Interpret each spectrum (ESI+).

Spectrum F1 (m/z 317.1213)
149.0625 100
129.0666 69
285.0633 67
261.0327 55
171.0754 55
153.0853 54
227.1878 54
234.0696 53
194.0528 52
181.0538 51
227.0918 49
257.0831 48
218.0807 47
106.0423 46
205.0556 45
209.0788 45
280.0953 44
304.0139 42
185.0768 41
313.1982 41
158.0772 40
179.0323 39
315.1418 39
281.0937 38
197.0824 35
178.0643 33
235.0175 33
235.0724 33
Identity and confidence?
Best ion formula, uncertain: C14H21O8+. This spectrum alone may not be enough to confirm it. Some main peaks are unassigned, so the spectrum may be mixed. Eluted at 122 s.

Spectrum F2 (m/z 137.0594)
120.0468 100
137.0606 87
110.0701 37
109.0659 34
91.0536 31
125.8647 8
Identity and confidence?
Best ion formula, uncertain: C8H9O2+. A better scan would help confirm this. Eluted at 134 s.

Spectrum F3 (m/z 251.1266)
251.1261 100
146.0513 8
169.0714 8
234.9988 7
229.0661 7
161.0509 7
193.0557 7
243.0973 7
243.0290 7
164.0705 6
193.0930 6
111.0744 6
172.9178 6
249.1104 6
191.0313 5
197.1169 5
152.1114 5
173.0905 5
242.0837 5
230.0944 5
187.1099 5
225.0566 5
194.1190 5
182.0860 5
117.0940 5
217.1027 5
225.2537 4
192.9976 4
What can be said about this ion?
The ion is C14H19O4+. Possibly formed in the source. Eluted at 142 s.

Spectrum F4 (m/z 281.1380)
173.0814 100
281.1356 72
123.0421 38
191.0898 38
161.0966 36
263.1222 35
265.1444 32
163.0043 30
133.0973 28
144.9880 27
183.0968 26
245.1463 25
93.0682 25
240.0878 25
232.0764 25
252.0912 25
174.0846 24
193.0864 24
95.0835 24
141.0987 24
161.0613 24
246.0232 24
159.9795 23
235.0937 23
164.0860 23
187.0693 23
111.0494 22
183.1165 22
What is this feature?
Best ion formula, uncertain: C15H21O5+. Some main peaks are unassigned, so the spectrum may be mixed. Eluted at 172 s.

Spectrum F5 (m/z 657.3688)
657.3643 100 C28H58NaO15+ precursor
181.0479 12
367.1776 11
424.2487 10
253.0649 9
369.2130 9 C16H33O9+
387.0644 9
429.0707 9
654.3423 8
89.0799 8
334.1813 8
355.1393 8
401.1290 8 C12H26NaO13+
199.0667 8
182.0916 8
123.0407 8
217.0737 8
325.1262 8
358.1687 8
315.1352 7
371.2273 7 C16H35O9+
392.1791 7
412.2299 7
575.1506 7
299.0753 7
351.1769 7
370.2381 7
393.2100 7 C16H34NaO9+
Identity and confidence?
Tentatively HO-PEG14-OH, OCCOCCOCCOCCOCCOCCOCCOCCOCCOCCOCCOCCOCCOCCO (C28H58O15, [M+Na]+). This ion alone may not settle the call. Eluted at 177 s.

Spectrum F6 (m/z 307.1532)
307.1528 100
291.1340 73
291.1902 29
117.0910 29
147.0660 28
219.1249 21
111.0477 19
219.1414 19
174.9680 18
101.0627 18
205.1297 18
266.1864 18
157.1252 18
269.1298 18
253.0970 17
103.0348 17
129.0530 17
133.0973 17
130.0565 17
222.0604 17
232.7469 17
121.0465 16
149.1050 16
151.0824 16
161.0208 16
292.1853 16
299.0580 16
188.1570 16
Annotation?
Best ion formula, uncertain: C17H23O5+. This spectrum alone may not be enough to confirm it. Some main peaks are unassigned, so the spectrum may be mixed. Eluted at 197 s.

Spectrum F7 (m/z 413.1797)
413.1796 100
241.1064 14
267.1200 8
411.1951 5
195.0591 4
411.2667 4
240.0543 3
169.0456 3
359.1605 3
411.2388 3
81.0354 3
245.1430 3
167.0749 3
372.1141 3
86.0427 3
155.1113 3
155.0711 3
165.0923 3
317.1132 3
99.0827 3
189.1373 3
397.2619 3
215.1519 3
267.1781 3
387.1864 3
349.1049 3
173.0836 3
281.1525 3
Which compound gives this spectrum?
The ion is C18H30NaO9+. This ion alone may not settle the call. Eluted at 223 s.

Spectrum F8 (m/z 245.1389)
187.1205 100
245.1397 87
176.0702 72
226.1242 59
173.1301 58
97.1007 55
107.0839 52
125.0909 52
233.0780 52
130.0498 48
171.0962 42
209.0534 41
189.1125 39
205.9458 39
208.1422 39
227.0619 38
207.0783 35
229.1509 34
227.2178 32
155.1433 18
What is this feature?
The ion is C12H21O5+. Possibly formed in the source. Some main peaks are unassigned, so the spectrum may be mixed. Eluted at 263 s.

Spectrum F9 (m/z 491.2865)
129.0541 100 C6H9O3+
201.1118 82 C10H17O4+ (piece *C(=O)CCCCC(=O)OCCCCO)
329.1584 80 C16H25O7+
401.2189 61 C20H33O8+ (piece *C(=O)CCCCC(=O)OCCCCOC(=O)CCCCC(=O)OCCCCO)
147.0658 37 C6H11O4+
111.0432 35 C6H7O2+
101.0614 34 C5H9O2+
183.1026 26 C10H15O3+
227.1264 26 C12H19O4+
491.2825 21
347.1621 20
255.1570 19 C14H23O4+
453.2497 19
419.2236 18 C20H35O9+ (piece *OC(=O)CCCCC(=O)OCCCCOC(=O)CCCCC(=O)OCCCCO)
202.1120 17
489.2803 17
291.1855 17
130.0576 15
488.2733 15
489.2315 13
402.2160 12
241.1422 12 C13H21O4+
335.1775 12
93.0721 11
262.0563 11
261.1293 11 C19H17O+
122.0472 11
311.1496 11
Best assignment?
Likely O=C(CCCCC(=O)OCCCCOC(=O)CCCCC(=O)OCCCCO)OCCCCO (C24H42O10, [M+H]+). Eluted at 269 s.
Possible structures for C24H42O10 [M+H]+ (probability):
O=C(CCCCC(=O)OCCCCOC(=O)CCCCC(=O)OCCCCO)OCCCCO: 0.73
none of these: 0.27

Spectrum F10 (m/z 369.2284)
207.1010 100 C12H15O3+
177.1277 75 C12H17O+
121.0654 36 C8H9O+
313.1646 33 C16H25O6+ (loss of C4H8)
163.0761 32 C10H11O2+
263.1624 23 C16H23O3+
208.1042 18
87.0448 15 C4H7O2+
133.0822 11
264.1646 10
178.1319 9
314.1649 9
161.0937 8
135.1116 8
241.1127 7
263.2269 7
172.0320 7
219.1372 7 C14H19O2+
204.8334 7
136.1268 7
264.2094 7
183.1028 7 C10H15O3+
171.0675 6
315.1736 6
294.0407 6
337.6940 6
353.1357 6
165.0906 6 C10H13O2+
Identity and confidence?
Best ion formula, uncertain: C20H33O6+. Eluted at 285 s.
Possible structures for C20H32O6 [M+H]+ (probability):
Cc1cc(CCC(=O)OCCOCCOCCO)cc(C(C)(C)C)c1O: 0.38
none of these: 0.62

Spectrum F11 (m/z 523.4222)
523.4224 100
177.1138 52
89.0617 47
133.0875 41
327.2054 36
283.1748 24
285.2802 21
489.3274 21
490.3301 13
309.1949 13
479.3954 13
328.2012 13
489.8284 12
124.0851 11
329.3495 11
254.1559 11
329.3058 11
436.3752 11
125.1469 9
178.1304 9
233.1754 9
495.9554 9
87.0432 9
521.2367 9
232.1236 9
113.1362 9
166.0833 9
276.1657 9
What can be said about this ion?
Best ion formula, uncertain: C28H59O8+. Eluted at 446 s.

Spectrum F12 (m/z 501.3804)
227.1274 100 C12H19O4+
483.3709 72 C28H51O6+ (loss of H2O)
245.1402 60 C12H21O5+
499.3523 50
313.2724 39 C19H37O3+
125.0947 38 C8H13O+
243.1202 37 C12H19O5+
314.2778 33
171.0996 31 C9H15O3+
246.1431 28
485.3783 21
484.3715 20
189.1081 19
228.1311 16
436.2111 14
491.3470 14
498.9995 14
466.3254 14
482.3528 13
221.2573 13
90.9757 12
97.1020 12 C7H13+
123.0781 12
331.2877 12 C19H39O4+
189.1340 11
226.9551 11
122.0954 11
465.8119 11
Annotation?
Best ion formula, uncertain: C28H53O7+. Eluted at 481 s.

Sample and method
Organism: Homo sapiens
Mass spectrometer: maXis
Method: maXis Impact, ESI positive
Time: 4 months after first collection (Time2)
Extract: ethanol-water (1:1)
Material: phone surface swab
Dataset: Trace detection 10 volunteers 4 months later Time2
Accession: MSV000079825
